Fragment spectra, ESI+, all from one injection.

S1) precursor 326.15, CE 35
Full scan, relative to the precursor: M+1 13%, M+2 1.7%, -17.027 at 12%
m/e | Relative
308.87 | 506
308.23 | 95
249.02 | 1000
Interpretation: Best ion formula, uncertain: C12H24NO9+. The call may need more than this one scan. Elutes at 16.5 min.

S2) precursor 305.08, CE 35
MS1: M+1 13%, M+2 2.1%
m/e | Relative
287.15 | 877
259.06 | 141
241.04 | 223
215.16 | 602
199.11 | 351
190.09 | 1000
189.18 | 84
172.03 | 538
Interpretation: Best ion formula, uncertain: C14H13N2O6+. The call may need more than this one scan. Elutes at 16.5 min.

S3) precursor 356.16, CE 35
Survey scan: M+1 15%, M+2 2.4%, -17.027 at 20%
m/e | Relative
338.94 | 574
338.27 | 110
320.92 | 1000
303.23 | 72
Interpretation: Best ion formula, uncertain: C13H26NO10+. The call may need more than this one scan. Elutes at 16.4 min.

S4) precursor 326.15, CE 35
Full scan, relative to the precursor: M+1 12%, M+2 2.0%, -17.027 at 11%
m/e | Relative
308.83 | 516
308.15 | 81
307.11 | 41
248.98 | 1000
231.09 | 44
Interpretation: Best ion formula, uncertain: C12H24NO9+. The call may need more than this one scan. Elutes at 16.4 min.

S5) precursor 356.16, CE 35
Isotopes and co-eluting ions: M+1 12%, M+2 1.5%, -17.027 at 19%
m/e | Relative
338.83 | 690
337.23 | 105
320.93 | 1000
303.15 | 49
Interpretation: Best ion formula, uncertain: C13H26NO10+. The call may need more than this one scan. Elutes at 16.3 min.

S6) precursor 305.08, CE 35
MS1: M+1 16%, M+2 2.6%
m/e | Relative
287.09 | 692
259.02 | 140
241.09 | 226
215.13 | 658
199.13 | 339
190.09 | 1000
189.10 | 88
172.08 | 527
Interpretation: Best ion formula, uncertain: C14H13N2O6+. The call may need more than this one scan. Elutes at 16.3 min.

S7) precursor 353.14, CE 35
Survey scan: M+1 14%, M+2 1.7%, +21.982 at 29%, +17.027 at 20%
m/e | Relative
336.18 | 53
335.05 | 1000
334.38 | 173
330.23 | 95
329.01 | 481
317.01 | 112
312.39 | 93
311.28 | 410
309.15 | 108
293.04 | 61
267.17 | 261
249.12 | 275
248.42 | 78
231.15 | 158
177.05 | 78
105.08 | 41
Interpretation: Best ion formula, uncertain: C25H22P+. The call may need more than this one scan. Elutes at 16.5 min.

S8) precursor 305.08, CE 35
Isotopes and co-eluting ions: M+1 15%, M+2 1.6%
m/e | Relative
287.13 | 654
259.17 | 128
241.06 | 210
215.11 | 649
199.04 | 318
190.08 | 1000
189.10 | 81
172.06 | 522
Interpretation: Best ion formula, uncertain: C14H13N2O6+. The call may need more than this one scan. Elutes at 16.4 min.

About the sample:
Listed for the study as a whole: Medicago truncatula, blank sample
MS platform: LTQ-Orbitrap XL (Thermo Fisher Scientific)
This injection: cultivar: Jemalong A17; organism: Medicago truncatula; tissue: shoot; treatment: 15N-labeled
Title: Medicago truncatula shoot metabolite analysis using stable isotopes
